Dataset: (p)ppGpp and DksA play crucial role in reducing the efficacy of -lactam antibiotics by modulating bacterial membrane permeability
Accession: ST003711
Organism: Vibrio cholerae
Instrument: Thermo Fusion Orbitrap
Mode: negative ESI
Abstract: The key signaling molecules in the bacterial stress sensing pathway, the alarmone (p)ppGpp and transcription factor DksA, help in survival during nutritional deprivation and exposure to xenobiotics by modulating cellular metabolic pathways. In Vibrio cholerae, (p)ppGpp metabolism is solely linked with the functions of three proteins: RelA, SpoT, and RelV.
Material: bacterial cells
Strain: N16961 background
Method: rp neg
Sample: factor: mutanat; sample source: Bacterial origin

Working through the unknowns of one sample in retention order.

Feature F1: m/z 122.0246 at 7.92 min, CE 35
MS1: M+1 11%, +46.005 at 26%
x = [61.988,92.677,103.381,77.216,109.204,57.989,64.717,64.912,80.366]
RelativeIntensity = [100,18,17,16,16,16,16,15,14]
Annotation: Ion formula probably C6H4NO2-. This scan alone may not settle the call. Some main peaks are unassigned, so the spectrum may be mixed.

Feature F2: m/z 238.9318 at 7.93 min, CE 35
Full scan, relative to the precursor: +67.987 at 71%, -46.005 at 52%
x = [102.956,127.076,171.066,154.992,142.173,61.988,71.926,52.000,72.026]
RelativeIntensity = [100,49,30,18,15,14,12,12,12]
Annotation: Reads as inorganic or metal-containing ion. This scan alone may not settle the call.

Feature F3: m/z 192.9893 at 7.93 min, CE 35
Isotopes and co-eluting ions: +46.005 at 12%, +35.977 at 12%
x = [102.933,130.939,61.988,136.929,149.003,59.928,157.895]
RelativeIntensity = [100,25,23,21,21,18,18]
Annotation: Reads as inorganic or metal-containing ion.

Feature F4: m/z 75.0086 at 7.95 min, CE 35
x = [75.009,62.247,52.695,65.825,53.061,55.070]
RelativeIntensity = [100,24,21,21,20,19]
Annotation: Ion formula probably C2H3O3-. Possibly formed in the source. Some main peaks are unassigned, so the spectrum may be mixed.

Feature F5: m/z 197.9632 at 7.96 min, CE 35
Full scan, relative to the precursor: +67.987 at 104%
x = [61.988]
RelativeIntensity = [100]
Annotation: Reads as salt cluster ion (C2H2NO7Na2-). This scan alone may not settle the call.

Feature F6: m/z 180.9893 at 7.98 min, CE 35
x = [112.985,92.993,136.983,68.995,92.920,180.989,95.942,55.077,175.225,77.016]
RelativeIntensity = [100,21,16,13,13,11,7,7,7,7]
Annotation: Reads as inorganic or metal-containing ion. The spectrum may be mixed.

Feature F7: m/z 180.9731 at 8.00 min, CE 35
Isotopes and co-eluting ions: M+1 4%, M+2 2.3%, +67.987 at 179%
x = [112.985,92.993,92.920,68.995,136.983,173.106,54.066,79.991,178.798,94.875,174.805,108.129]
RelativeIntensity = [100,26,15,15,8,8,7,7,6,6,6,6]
assignment = ["C2F3O2- loss of CHNaO2","","","CF3-","C2HF3NaO2- loss of CO2","","","","","","",""]
Annotation: Likely Trifluoroacetic acid, O=C(O)C(F)(F)F (C2HF3O2, [M-H+HCOONa]-). Class: Carboxylic acids and derivatives. This ion alone may not settle the call.

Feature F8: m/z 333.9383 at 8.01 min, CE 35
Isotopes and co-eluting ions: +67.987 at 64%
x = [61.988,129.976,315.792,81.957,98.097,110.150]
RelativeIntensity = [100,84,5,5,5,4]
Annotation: Reads as salt cluster ion (C4NO7F6Na2-). This scan alone may not settle the call.
